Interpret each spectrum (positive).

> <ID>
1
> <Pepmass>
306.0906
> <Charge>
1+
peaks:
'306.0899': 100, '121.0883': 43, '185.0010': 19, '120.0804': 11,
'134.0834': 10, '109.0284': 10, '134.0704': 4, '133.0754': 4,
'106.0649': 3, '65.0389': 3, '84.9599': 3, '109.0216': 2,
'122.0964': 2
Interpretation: [M+H]+ of C14H15N3O3S; best candidate, uncertain: 4-[[4-(dimethylamino)phenyl]diazenyl]benzenesulfonic acid, CN(C)c1ccc(N=Nc2ccc(S(=O)(=O)O)cc2)cc1. Eluted at 2.3 min.
Peak formulas, by exact mass: 65.0389 C5H5+; 106.0649 C7H8N+; 109.0284 C6H5O2+; 120.0804 C8H10N+; 121.0883 C8H11N+•; 122.0964 C8H12N+; 133.0754 C8H9N2+; 134.0704 C7H8N3+; 134.0834 C8H10N2+•; 185.0010 C6H5N2O3S+; 306.0899 precursor
Candidates for C14H15N3O3S [M+H]+, with the chance of each: 4-[[4-(dimethylamino)phenyl]diazenyl]benzenesulfonic acid, CN(C)c1ccc(N=Nc2ccc(S(=O)(=O)O)cc2)cc1 67%; none of these 33%

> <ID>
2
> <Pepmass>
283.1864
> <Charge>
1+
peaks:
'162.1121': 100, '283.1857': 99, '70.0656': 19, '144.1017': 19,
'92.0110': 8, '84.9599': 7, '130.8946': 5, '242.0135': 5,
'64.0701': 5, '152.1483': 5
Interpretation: Likely Bis-tris propane, OCC(CO)(CO)NCCCNC(CO)(CO)CO (C11H26N2O6, [M+H]+). Eluted at 2.6 min.
Peak formulas, by exact mass: 70.0656 C4H8N+; 144.1017 C7H14NO2+; 162.1121 C7H16NO3+; 283.1857 precursor
Candidates for C11H26N2O6 [M+H]+, with the chance of each: Bis-tris propane, OCC(CO)(CO)NCCCNC(CO)(CO)CO 71%; none of these 29%

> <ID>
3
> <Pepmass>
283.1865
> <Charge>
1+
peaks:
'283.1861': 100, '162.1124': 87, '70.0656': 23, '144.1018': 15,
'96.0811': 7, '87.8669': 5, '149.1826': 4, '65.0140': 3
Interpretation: Likely Bis-tris propane, OCC(CO)(CO)NCCCNC(CO)(CO)CO (C11H26N2O6, [M+H]+). Eluted at 2.4 min.
Peak formulas, by exact mass: 70.0656 C4H8N+; 96.0811 C6H10N+; 144.1018 C7H14NO2+; 162.1124 C7H16NO3+; 283.1861 precursor
Candidates for C11H26N2O6 [M+H]+, with the chance of each: Bis-tris propane, OCC(CO)(CO)NCCCNC(CO)(CO)CO 72%; none of these 28%

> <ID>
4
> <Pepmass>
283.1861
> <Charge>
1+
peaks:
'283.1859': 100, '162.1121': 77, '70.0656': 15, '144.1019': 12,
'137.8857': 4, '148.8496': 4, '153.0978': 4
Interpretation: Likely Bis-tris propane, OCC(CO)(CO)NCCCNC(CO)(CO)CO (C11H26N2O6, [M+H]+). Eluted at 2.6 min.
Peak formulas, by exact mass: 70.0656 C4H8N+; 144.1019 C7H14NO2+; 162.1121 C7H16NO3+; 283.1859 precursor
Candidates for C11H26N2O6 [M+H]+, with the chance of each: Bis-tris propane, OCC(CO)(CO)NCCCNC(CO)(CO)CO 72%; none of these 28%

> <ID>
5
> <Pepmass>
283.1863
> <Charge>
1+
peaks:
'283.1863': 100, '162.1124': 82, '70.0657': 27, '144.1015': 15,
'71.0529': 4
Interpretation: Likely Bis-tris propane, OCC(CO)(CO)NCCCNC(CO)(CO)CO (C11H26N2O6, [M+H]+). Likely class: Organonitrogen compounds. Eluted at 2.5 min.
Peak formulas, by exact mass: 70.0657 C4H8N+; 144.1015 C7H14NO2+; 162.1124 C7H16NO3+; 283.1863 precursor
Candidates for C11H26N2O6 [M+H]+, with the chance of each: Bis-tris propane, OCC(CO)(CO)NCCCNC(CO)(CO)CO 73%; none of these 27%

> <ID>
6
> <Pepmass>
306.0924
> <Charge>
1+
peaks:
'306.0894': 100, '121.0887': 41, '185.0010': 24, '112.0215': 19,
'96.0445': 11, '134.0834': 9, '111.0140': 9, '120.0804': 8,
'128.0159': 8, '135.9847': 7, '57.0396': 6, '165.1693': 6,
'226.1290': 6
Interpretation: [M+H]+ of C14H15N3O3S; best candidate, uncertain: 4-[[4-(dimethylamino)phenyl]diazenyl]benzenesulfonic acid, CN(C)c1ccc(N=Nc2ccc(S(=O)(=O)O)cc2)cc1. This scan alone may not settle the call. Eluted at 2.4 min.
Peak formulas, by exact mass: 96.0445 C5H6NO+; 111.0140 C5H5NS+•; 112.0215 C5H6NS+; 120.0804 C8H10N+; 121.0887 C8H11N+•; 128.0159 C5H6NOS+; 134.0834 C8H10N2+•; 185.0010 C6H5N2O3S+; 306.0894 precursor
Candidates for C14H15N3O3S [M+H]+, with the chance of each: 4-[[4-(dimethylamino)phenyl]diazenyl]benzenesulfonic acid, CN(C)c1ccc(N=Nc2ccc(S(=O)(=O)O)cc2)cc1 56%; none of these 44%

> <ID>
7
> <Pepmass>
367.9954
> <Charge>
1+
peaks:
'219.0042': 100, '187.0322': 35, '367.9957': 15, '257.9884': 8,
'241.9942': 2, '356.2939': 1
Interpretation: [M+Na]+ of C15H11N3OS3; best candidate, uncertain: O=C1NC(c2cccs2)Nc2c1sc(=S)n2-c1ccccc1. Another ion of the same compound would help confirm this. Eluted at 2.5 min.
Peak formulas, by exact mass: 187.0322 C10H7N2S+; 219.0042 C10H7N2S2+; 367.9957 precursor

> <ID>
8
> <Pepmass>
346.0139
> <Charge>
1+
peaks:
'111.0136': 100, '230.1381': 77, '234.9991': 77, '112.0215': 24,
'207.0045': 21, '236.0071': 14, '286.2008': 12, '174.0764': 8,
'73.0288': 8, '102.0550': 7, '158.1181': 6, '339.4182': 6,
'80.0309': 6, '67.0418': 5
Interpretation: [M+H]+ of C15H11N3OS3; best candidate, uncertain: O=C1NC(c2cccs2)Nc2c1sc(=S)n2-c1ccccc1. Eluted at 2.5 min.
Peak formulas, by exact mass: 111.0136 C5H5NS+•; 112.0215 C5H6NS+; 207.0045 C9H7N2S2+; 234.9991 C10H7N2OS2+; 236.0071 C10H8N2OS2+•
Candidates for C15H11N3OS3 [M+H]+, with the chance of each: O=C1NC(c2cccs2)Nc2c1sc(=S)n2-c1ccccc1 66%; none of these 34%

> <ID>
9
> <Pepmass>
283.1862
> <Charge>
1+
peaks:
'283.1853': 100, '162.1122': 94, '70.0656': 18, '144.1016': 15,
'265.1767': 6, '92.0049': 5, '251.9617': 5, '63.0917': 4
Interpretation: Likely Bis-tris propane, OCC(CO)(CO)NCCCNC(CO)(CO)CO (C11H26N2O6, [M+H]+). Eluted at 2.3 min.
Peak formulas, by exact mass: 70.0656 C4H8N+; 144.1016 C7H14NO2+; 162.1122 C7H16NO3+; 265.1767 C11H25N2O5+ loss of H2O; 283.1853 precursor
Candidates for C11H26N2O6 [M+H]+, with the chance of each: Bis-tris propane, OCC(CO)(CO)NCCCNC(CO)(CO)CO 72%; none of these 28%

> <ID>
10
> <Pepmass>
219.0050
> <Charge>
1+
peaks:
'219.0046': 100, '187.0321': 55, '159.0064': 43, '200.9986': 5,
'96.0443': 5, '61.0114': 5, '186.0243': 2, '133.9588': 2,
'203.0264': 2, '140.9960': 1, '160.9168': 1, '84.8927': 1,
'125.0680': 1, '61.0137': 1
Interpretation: Tentative composition C10H7N2S2+. Possibly formed in the source. Eluted at 2.5 min.
Peak formulas, by exact mass: 187.0321 C10H7N2S+ loss of S; 219.0046 precursor

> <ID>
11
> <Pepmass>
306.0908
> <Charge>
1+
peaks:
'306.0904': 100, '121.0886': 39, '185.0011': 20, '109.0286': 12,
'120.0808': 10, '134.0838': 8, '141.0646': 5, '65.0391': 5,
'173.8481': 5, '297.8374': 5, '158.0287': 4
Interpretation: [M+H]+ of C14H15N3O3S; best candidate, uncertain: 4-[[4-(dimethylamino)phenyl]diazenyl]benzenesulfonic acid, CN(C)c1ccc(N=Nc2ccc(S(=O)(=O)O)cc2)cc1. Eluted at 2.4 min.
Peak formulas, by exact mass: 65.0391 C5H5+; 109.0286 C6H5O2+; 120.0808 C8H10N+; 121.0886 C8H11N+•; 134.0838 C8H10N2+•; 185.0011 C6H5N2O3S+; 306.0904 precursor
Candidates for C14H15N3O3S [M+H]+, with the chance of each: 4-[[4-(dimethylamino)phenyl]diazenyl]benzenesulfonic acid, CN(C)c1ccc(N=Nc2ccc(S(=O)(=O)O)cc2)cc1 65%; none of these 35%

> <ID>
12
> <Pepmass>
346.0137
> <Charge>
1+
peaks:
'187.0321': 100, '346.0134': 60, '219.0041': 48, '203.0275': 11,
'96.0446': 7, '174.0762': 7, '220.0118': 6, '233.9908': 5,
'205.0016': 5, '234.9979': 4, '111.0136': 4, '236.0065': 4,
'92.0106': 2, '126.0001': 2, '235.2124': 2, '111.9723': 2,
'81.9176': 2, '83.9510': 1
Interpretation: [M+H]+ of C15H11N3OS3; best candidate, uncertain: O=C1NC(c2cccs2)Nc2c1sc(=S)n2-c1ccccc1. This scan alone may not settle the call. Eluted at 2.6 min.
Peak formulas, by exact mass: 96.0446 C5H6NO+; 187.0321 C10H7N2S+; 203.0275 C10H7N2OS+; 219.0041 C10H7N2S2+; 234.9979 C10H7N2OS2+; 346.0134 precursor
Candidates for C15H11N3OS3 [M+H]+, with the chance of each: O=C1NC(c2cccs2)Nc2c1sc(=S)n2-c1ccccc1 60%; none of these 40%

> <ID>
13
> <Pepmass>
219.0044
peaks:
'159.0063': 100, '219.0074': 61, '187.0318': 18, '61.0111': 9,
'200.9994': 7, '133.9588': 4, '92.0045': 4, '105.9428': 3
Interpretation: Tentative formulas, best first: C7H8O6P+ 0.09. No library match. Eluted at 2.6 min.

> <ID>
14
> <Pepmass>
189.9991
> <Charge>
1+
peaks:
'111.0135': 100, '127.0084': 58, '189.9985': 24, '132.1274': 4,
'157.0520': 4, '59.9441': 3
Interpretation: Tentative formulas, best first: C6H8NO2S2+ 0.31. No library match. Eluted at 2.4 min.

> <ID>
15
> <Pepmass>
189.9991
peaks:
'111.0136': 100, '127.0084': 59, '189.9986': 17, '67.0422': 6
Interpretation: Tentative composition C6H8NO2S2+. Eluted at 2.5 min.
Peak formulas, by exact mass: 111.0136 C5H5NS+•; 127.0084 C5H5NOS+•; 189.9986 precursor
Candidates for C6H7NO2S2 [M+H]+, with the chance of each: 3-methylsulfonyl-1H-pyridine-2-thione, CS(=O)(=O)c1ccc[nH]c1=S 25%; 5-methylsulfonyl-1H-pyridine-2-thione, CS(=O)(=O)c1ccc(=S)[nH]c1 13%; CS(=O)(=O)c1c[nH]ccc1=S (in silico) 3%; none of these 59%

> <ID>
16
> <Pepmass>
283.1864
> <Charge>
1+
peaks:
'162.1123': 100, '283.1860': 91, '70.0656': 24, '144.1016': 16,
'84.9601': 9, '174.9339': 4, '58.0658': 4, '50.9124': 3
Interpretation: Likely Bis-tris propane, OCC(CO)(CO)NCCCNC(CO)(CO)CO (C11H26N2O6, [M+H]+). Eluted at 2.5 min.
Peak formulas, by exact mass: 58.0658 C3H8N+; 70.0656 C4H8N+; 144.1016 C7H14NO2+; 162.1123 C7H16NO3+; 283.1860 precursor
Candidates for C11H26N2O6 [M+H]+, with the chance of each: Bis-tris propane, OCC(CO)(CO)NCCCNC(CO)(CO)CO 72%; none of these 28%

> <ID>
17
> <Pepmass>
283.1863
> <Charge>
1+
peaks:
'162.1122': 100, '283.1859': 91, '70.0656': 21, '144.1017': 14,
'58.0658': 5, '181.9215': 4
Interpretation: Likely Bis-tris propane, OCC(CO)(CO)NCCCNC(CO)(CO)CO (C11H26N2O6, [M+H]+). Eluted at 2.4 min.
Peak formulas, by exact mass: 58.0658 C3H8N+; 70.0656 C4H8N+; 144.1017 C7H14NO2+; 162.1122 C7H16NO3+; 283.1859 precursor
Candidates for C11H26N2O6 [M+H]+, with the chance of each: Bis-tris propane, OCC(CO)(CO)NCCCNC(CO)(CO)CO 73%; none of these 27%

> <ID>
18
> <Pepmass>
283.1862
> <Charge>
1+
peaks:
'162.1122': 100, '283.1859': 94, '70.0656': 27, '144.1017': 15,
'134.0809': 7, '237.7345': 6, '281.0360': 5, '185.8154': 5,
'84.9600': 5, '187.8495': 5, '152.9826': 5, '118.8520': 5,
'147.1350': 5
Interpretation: Likely Bis-tris propane, OCC(CO)(CO)NCCCNC(CO)(CO)CO (C11H26N2O6, [M+H]+). Likely class: Organonitrogen compounds. Eluted at 2.6 min.
Peak formulas, by exact mass: 70.0656 C4H8N+; 134.0809 C5H12NO3+; 144.1017 C7H14NO2+; 162.1122 C7H16NO3+; 283.1859 precursor
Candidates for C11H26N2O6 [M+H]+, with the chance of each: Bis-tris propane, OCC(CO)(CO)NCCCNC(CO)(CO)CO 71%; none of these 29%

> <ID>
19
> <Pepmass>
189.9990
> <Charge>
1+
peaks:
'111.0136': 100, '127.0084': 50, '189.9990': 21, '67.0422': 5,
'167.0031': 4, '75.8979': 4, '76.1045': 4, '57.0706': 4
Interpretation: Tentative composition C6H8NO2S2+. Eluted at 2.3 min.
Peak formulas, by exact mass: 111.0136 C5H5NS+•; 127.0084 C5H5NOS+•; 189.9990 precursor
Candidates for C6H7NO2S2 [M+H]+, with the chance of each: 3-methylsulfonyl-1H-pyridine-2-thione, CS(=O)(=O)c1ccc[nH]c1=S 25%; 5-methylsulfonyl-1H-pyridine-2-thione, CS(=O)(=O)c1ccc(=S)[nH]c1 13%; CS(=O)(=O)c1c[nH]ccc1=S (in silico) 3%; none of these 59%

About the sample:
MS platform: LTQ Orbitrap
Preparation in this study: Pure compounds analysed by LC-MS/MS on an LTQ Orbitrap in positive ion mode.
Run details: material: pure plant-isolated natural compound; method: LTQ Orbitrap, positive mode; run type: standard
Study: MSMS-Chooser-[PF078-Stds-01]
